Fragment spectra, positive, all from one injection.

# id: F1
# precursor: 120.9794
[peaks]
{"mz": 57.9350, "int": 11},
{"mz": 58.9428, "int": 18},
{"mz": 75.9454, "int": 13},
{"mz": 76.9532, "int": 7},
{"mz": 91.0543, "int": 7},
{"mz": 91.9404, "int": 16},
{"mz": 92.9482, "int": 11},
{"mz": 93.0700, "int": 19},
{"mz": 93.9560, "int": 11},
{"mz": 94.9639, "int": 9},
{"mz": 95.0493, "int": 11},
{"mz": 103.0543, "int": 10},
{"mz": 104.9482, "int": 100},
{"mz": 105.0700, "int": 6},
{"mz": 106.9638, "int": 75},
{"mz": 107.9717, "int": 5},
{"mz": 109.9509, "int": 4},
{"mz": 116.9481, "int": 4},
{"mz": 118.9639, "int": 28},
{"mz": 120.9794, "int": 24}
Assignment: Reads as inorganic or metal-containing ion. Confidence 0.80. It comes off at 1201 s.

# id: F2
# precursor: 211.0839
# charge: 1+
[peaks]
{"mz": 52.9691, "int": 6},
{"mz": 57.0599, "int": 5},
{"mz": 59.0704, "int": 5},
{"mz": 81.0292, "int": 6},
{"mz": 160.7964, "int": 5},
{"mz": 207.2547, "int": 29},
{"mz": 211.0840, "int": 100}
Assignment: Ion formula probably C11H12N2NaO+. This ion alone may not settle the call. It comes off at 1221 s.

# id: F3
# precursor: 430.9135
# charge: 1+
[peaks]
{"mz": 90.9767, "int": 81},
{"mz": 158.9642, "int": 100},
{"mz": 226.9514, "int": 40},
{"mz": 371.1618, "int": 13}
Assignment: Probably not a sample metabolite as such: salt cluster ion, C6H6O12Na7+. Confidence 0.84. It comes off at 1206 s.

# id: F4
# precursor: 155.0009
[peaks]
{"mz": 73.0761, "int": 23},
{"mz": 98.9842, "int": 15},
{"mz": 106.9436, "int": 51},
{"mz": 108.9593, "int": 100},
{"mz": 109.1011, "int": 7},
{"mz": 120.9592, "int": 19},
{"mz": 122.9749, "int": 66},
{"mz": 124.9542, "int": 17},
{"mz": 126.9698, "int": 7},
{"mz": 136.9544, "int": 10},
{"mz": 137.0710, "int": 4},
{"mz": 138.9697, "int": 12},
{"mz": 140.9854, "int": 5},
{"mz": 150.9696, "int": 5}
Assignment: Losses from the precursor: CH4O to 122.9749, C2H6O to 108.9593. It comes off at 1207 s.

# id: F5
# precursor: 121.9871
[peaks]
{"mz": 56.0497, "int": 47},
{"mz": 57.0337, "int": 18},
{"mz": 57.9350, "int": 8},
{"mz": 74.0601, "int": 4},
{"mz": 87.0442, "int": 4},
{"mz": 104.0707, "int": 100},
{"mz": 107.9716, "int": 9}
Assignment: Reads as inorganic or metal-containing ion. A better scan would help confirm this. Confidence 0.77. It comes off at 1215 s.

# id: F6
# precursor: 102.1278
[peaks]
{"mz": 51.0123, "int": 1},
{"mz": 56.0497, "int": 1},
{"mz": 57.0701, "int": 1} "C4H9+ (C2H7N lost)",
{"mz": 58.0653, "int": 8} "C3H8N+ (C3H8 lost)",
{"mz": 60.0446, "int": 1},
{"mz": 72.0808, "int": 2} "C4H10N+ (C2H6 lost)",
{"mz": 74.0601, "int": 6},
{"mz": 74.0964, "int": 13} "C4H12N+ (C2H4 lost)",
{"mz": 84.0809, "int": 1},
{"mz": 85.0284, "int": 1},
{"mz": 102.1278, "int": 100} "C6H16N+ (precursor)"
Assignment: Likely Triethylamine, CCN(CC)CC (C6H15N, [M+H]+). Class: Organonitrogen compounds. Confidence 0.75. It comes off at 1211 s.
Ranked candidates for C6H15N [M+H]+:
- Triethylamine, CCN(CC)CC: 0.75
- other: 0.25

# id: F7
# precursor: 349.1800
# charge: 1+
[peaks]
{"mz": 57.0701, "int": 4} "C4H9+",
{"mz": 59.0493, "int": 3} "C3H7O+",
{"mz": 71.0856, "int": 3} "C5H11+",
{"mz": 85.1012, "int": 4} "C6H13+",
{"mz": 89.0597, "int": 8},
{"mz": 124.9240, "int": 2},
{"mz": 133.0858, "int": 3},
{"mz": 140.9686, "int": 2},
{"mz": 281.1487, "int": 4},
{"mz": 331.2257, "int": 4},
{"mz": 338.7738, "int": 2},
{"mz": 349.1821, "int": 100} "C18H30NaO3S+ (precursor)"
Assignment: [M+Na]+ of C18H30O3S; a weak lead is Dodecylbenzenesulfonic acid, CCCCCCCCCCCCc1ccc(S(=O)(=O)O)cc1 or something close to it. Confidence 0.61. It comes off at 1205 s.

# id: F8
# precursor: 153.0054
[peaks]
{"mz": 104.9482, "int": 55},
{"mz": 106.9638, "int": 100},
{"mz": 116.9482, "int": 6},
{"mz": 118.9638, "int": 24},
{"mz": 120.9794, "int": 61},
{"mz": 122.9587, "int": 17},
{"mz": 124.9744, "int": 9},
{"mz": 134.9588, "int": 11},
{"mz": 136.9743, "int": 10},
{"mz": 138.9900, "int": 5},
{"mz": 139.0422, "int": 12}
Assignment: Reads as inorganic or metal-containing ion. Confidence 0.80. It comes off at 1212 s.

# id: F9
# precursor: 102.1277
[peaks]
{"mz": 56.0497, "int": 1},
{"mz": 58.0653, "int": 8} "C3H8N+ (C3H8 lost)",
{"mz": 67.0683, "int": 1},
{"mz": 72.0808, "int": 2} "C4H10N+ (C2H6 lost)",
{"mz": 74.0601, "int": 7},
{"mz": 74.0965, "int": 13} "C4H12N+ (C2H4 lost)",
{"mz": 84.0807, "int": 1},
{"mz": 85.0284, "int": 1},
{"mz": 87.8673, "int": 1},
{"mz": 102.1278, "int": 100} "C6H16N+ (precursor)"
Assignment: [M+H]+ of C6H15N; best candidate, uncertain: Triethylamine, CCN(CC)CC. Class: Organonitrogen compounds. Confidence 0.54. It comes off at 1222 s.
Ranked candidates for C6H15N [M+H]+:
- Triethylamine, CCN(CC)CC: 0.54
- other: 0.46

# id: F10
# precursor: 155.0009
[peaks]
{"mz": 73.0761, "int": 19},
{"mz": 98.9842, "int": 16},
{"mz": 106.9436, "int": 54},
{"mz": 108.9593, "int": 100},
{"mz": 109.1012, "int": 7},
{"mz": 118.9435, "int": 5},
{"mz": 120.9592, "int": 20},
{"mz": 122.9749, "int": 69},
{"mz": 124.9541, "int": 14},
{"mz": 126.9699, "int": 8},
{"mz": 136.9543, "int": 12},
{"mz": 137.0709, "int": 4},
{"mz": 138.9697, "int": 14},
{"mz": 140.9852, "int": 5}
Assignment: Losses from the precursor: CH4O to 122.9749, C2H6O to 108.9593. It comes off at 1221 s.

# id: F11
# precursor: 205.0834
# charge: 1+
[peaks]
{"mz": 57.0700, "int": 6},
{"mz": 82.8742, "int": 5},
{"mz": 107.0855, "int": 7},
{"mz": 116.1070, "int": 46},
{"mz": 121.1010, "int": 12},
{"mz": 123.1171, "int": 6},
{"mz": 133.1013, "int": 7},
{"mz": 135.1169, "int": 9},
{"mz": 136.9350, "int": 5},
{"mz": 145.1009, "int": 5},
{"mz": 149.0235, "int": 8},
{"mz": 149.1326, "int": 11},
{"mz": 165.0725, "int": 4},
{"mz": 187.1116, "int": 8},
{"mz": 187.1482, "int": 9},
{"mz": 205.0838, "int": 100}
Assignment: Low-mass fragments fit 133.1013 C10H13+, 121.1010 C9H13+, 107.0855 C8H11+, 57.0700 C4H9+. It comes off at 1214 s.

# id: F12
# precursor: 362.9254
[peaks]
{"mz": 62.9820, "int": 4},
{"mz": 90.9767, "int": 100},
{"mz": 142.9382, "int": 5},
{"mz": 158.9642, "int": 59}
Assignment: Reads as inorganic or metal-containing ion. Confidence 0.65. It comes off at 1202 s.

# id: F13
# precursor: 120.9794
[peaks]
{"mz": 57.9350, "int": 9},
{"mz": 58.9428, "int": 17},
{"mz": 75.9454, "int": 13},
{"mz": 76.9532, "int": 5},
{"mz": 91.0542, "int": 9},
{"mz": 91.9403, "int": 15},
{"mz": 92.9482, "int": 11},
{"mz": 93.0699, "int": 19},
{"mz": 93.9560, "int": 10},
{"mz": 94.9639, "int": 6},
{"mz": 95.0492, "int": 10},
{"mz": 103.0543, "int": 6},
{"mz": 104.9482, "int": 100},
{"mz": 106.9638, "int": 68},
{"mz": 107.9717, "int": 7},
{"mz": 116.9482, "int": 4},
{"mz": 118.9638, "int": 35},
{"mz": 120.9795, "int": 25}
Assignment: Reads as inorganic or metal-containing ion. Confidence 0.80. It comes off at 1212 s.

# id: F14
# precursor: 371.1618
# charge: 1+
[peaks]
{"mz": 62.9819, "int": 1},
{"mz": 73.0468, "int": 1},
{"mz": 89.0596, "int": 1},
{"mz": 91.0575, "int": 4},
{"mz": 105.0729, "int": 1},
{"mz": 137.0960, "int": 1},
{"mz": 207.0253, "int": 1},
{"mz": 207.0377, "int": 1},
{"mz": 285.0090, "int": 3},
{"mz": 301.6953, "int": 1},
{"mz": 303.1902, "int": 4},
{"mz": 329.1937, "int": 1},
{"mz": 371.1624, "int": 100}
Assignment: Probably not a sample metabolite as such: magnesium adduct ion, MgC16H29NO5S+. Confidence 0.66. It comes off at 1210 s.

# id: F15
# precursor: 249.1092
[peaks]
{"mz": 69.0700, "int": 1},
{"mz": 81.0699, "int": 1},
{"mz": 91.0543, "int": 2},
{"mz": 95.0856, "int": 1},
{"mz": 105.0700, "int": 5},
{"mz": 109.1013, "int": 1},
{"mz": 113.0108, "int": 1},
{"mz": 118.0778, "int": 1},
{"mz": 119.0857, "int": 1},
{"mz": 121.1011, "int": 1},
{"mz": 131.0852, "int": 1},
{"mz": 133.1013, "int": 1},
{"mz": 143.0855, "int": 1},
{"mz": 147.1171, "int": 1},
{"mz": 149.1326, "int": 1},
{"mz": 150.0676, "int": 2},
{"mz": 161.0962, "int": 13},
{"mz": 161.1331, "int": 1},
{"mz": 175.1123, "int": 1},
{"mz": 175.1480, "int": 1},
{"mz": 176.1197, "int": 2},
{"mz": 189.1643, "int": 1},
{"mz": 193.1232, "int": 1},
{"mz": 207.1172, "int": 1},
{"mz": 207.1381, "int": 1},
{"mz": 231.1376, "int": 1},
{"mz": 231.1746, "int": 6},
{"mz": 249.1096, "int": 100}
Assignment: Low-mass fragments fit 149.1326 C11H17+, 147.1171 C11H15+, 133.1013 C10H13+, 119.0857 C9H11+, 109.1013 C8H13+, 105.0700 C8H9+, 95.0856 C7H11+, 91.0543 C7H7+, 81.0699 C6H9+, 69.0700 C5H9+. It comes off at 1212 s.

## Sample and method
Instrument: Q Exactive HF
This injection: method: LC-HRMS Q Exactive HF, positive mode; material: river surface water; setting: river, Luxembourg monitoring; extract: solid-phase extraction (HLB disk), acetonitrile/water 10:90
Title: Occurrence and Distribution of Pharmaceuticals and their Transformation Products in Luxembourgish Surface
